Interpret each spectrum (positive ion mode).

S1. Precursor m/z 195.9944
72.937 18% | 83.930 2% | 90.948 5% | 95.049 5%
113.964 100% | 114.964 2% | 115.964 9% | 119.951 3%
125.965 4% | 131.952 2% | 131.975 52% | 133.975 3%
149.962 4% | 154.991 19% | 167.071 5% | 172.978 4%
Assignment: Likely inorganic or metal-containing ion. Eluted at 4.9 min.

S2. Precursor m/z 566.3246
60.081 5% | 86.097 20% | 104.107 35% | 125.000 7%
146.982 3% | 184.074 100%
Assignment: Tentatively the lipid PC 22:5 (C30H50NO8P, [M+H-H2O]+). Eluted at 4.9 min.
Annotated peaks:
60.081: C3H10N+
86.097: C5H12N+
104.107: C5H14NO+
125.000: C2H6O4P+
184.074: C5H15NO4P+

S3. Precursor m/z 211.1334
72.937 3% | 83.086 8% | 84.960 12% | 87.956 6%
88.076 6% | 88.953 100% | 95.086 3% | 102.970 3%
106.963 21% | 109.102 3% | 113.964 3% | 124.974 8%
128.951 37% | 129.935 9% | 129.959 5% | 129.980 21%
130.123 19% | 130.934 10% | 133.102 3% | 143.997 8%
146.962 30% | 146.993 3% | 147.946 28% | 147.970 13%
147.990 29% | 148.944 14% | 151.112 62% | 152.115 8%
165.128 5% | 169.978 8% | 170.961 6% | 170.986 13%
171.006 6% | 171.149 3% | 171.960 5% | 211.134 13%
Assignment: Ion formula probably C12H19O3+. Some main peaks are unassigned, so the spectrum may be mixed. Eluted at 4.8 min.

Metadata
Organism: Mus musculus
Instrument: Q Exactive
Preparation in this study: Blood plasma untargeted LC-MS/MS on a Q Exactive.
Run details: time: 10 weeks; material: blood plasma
Study: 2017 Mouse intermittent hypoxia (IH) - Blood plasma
Tags: intermittent hypoxia, Blood plasma
